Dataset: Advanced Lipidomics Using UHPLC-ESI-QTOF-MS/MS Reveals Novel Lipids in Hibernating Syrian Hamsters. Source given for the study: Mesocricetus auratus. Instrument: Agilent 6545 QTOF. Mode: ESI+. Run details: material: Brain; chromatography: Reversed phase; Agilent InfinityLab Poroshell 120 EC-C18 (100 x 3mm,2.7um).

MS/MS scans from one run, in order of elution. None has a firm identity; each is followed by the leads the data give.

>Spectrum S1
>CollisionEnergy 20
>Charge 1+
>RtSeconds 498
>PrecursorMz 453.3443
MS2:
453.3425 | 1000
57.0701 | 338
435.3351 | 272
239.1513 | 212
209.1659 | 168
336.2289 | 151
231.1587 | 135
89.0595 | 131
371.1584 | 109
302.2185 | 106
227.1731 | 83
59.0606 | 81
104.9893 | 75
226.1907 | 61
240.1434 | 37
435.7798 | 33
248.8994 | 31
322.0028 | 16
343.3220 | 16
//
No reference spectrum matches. No formula scored well. Small ions: 89.0595 C4H9O2+, 59.0606 C2H7N2+, 57.0701 C4H9+. Often a marker: 89.0595 (polyethylene glycol unit); isomers are possible.

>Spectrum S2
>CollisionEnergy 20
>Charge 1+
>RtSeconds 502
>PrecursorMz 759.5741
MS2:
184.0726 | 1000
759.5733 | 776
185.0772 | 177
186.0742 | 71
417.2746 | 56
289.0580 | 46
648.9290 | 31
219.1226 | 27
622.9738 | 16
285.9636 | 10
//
Tentatively the lipid PC 34:2 (C42H80NO8P, [M+H]+). What was isolated is the M+1 isotope of that ion. (p = 0.50)

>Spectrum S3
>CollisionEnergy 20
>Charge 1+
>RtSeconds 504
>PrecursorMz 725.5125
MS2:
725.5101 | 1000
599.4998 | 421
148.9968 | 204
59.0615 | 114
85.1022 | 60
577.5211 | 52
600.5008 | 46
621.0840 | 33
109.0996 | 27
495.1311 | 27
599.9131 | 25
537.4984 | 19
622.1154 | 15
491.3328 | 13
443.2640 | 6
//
Likely 1-palmitoyl-2-oleoyl-glycero-3-phosphoethanol, CCCCCCCCC=CCCCCCCCC(=O)OC(COC(=O)CCCCCCCCCCCCCCC)COP(=O)(O)OCC or a close isomer (C39H75O8P, [M+Na]+). This ion alone may not settle the call. (p = 0.70)

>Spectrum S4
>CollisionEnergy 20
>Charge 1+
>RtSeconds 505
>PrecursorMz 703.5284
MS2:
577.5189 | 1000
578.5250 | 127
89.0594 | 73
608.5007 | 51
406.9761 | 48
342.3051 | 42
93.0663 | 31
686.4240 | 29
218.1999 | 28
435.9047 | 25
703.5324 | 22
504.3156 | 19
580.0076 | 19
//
Likely 1-palmitoyl-2-oleoyl-glycero-3-phosphoethanol, CCCCCCCCC=CCCCCCCCC(=O)OC(COC(=O)CCCCCCCCCCCCCCC)COP(=O)(O)OCC or a close isomer (C39H75O8P, [M+H]+). (p = 0.76).
Chance of each structure for C39H75O8P [M+H]+: 1-palmitoyl-2-oleoyl-glycero-3-phosphoethanol, CCCCCCCCC=CCCCCCCCC(=O)OC(COC(=O)CCCCCCCCCCCCCCC)COP(=O)(O)OCC 16% | CCCCCC=CCCCCCCCCCCC(=O)OC(COC(=O)CCCCCCCCCCCCCCC)COP(=O)(O)OCC 6% | CCCCCCCCC=CCCCCCCCC(=O)OCC(COP(=O)(O)OCC)OC(=O)CCCCCCCCCCCCCCC 5% | CCCCCCCCCC=CCCCCCCCCCC(=O)OC(COC(=O)CCCCCCCCCCCC)COP(=O)(O)OCC 5% | CCCCCCCCC=CCCCCCCCCCCCC(=O)OC(COC(=O)CCCCCCCCCCC)COP(=O)(O)OCC 4% | not listed 64%

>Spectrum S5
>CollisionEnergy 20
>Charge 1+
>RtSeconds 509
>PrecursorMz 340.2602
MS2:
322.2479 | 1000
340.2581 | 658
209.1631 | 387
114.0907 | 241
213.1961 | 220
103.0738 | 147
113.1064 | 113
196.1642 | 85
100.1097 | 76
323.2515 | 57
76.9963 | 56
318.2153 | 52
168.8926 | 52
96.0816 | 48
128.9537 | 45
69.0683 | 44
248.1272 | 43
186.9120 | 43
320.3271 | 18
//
Tentative composition C18H34N3O3+. This spectrum alone may not be enough to confirm it. (p = 0.76).
Chance of each structure for C18H33N3O3 [M+H]+: O=C1CCCCCNC(=O)CCCCCNC(=O)CCCCCN1 43% | not listed 57%

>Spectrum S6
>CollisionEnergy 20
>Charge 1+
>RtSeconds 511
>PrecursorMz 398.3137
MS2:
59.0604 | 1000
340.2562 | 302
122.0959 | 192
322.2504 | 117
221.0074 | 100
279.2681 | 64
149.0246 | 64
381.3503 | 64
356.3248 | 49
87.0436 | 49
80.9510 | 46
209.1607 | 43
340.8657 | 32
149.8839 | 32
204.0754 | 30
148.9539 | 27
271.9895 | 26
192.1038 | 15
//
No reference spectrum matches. No formula scored well. Small ions: 122.0959 C8H12N+, 59.0604 C2H7N2+.

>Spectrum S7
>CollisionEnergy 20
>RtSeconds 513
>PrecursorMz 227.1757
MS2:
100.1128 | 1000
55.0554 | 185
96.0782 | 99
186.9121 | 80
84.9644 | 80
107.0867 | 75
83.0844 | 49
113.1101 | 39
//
Tentative composition C12H23N2O2+. This scan alone may not settle the call. (p = 0.72)

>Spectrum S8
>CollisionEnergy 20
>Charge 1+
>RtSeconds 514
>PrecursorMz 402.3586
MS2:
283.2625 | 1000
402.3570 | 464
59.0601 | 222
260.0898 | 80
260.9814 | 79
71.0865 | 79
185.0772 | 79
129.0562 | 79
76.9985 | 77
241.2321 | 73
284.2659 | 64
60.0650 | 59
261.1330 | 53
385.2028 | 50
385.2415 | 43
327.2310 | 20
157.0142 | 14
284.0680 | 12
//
Tentative composition C23H48NO4+. This spectrum alone may not be enough to confirm it. (p = 0.77).
Chance of each structure for C23H44O4 [M+NH4]+: 2-(2-prop-2-enoxyethoxy)ethyl hexadecanoate, C=CCOCCOCCOC(=O)CCCCCCCCCCCCCCC 10% | not listed 90%

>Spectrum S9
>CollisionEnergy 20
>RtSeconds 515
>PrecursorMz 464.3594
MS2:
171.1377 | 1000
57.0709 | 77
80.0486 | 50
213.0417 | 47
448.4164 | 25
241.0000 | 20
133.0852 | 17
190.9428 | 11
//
Tentatively Tetraethylene glycol di(2-ethylhexanoate), CCCCC(CC)C(=O)OCCOCCOCCOCCOC(=O)C(CC)CCCC or a related isomer (C24H46O7, [M+NH4]+). (p = 0.54).
Chance of each structure for C24H46O7 [M+NH4]+: Tetraethylene glycol di(2-ethylhexanoate), CCCCC(CC)C(=O)OCCOCCOCCOCCOC(=O)C(CC)CCCC 7% | CCCCCCCC(=O)OCCOCCOCCOCCOC(=O)C(CC)CCCC 4% | CC(C)CCCCC(=O)OCCOCCOCCOCCOC(=O)CCCCC(C)C 4% | not listed 85%

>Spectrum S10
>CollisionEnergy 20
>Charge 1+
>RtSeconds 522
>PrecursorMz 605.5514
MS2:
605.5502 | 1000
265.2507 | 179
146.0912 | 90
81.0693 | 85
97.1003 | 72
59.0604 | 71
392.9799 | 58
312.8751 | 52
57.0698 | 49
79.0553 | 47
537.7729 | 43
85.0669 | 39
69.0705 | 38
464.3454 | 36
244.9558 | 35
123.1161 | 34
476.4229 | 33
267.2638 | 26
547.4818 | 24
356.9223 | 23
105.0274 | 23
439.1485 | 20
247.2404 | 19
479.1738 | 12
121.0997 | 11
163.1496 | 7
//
The ion is C39H73O4+. This scan alone may not settle the call.

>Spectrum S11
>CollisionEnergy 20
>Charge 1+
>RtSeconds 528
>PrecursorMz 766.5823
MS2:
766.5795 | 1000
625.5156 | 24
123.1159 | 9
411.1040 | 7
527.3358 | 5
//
Tentatively the lipid HexCer 36:1;O3 (C42H81NO9, [M+Na]+). This ion alone may not settle the call. (p = 0.50)

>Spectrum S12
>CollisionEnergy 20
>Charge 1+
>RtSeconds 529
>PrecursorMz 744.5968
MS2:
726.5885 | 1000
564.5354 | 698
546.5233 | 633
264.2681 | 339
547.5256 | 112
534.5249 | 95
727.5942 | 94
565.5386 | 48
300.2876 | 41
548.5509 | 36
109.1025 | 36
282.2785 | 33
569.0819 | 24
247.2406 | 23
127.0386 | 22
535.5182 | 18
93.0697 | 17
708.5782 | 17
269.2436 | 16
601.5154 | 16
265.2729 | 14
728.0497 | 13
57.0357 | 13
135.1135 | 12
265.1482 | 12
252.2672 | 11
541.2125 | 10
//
Assigned ions: 726.5885 C42H80NO8+, 564.5354 C36H70NO3+. Tentatively the lipid HexCer 36:1;O3 (C42H81NO9, [M+H]+). (p = 0.53)

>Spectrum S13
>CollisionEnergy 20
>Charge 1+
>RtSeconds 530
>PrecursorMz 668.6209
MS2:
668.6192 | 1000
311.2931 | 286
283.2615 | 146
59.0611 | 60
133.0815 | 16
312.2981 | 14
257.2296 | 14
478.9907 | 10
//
Tentative composition C41H82NO5+. This scan alone may not settle the call. (p = 0.82)

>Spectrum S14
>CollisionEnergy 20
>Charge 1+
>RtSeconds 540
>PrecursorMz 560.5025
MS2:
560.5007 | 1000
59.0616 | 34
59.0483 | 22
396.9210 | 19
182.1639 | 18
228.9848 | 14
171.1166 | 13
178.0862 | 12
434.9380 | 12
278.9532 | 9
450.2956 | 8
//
The ion is C34H67NNaO3+. This ion alone may not settle the call.

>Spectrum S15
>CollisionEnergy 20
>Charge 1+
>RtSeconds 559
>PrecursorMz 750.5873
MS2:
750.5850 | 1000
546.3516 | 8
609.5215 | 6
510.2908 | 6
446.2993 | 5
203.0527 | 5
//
Tentative composition C42H81NNaO8+. (p = 0.53)

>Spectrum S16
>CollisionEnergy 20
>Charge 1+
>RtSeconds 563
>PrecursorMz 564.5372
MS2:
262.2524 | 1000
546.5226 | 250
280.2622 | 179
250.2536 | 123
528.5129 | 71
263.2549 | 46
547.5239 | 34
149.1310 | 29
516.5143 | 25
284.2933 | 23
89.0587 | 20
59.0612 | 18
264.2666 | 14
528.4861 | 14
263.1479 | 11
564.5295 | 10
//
Fragments: 546.5226 C36H68NO2+, 280.2622 C18H34NO+, 262.2524 C18H32N+. Tentatively the lipid Cer 36:2;O2 (C36H69NO3, [M+H]+). (p = 0.64)
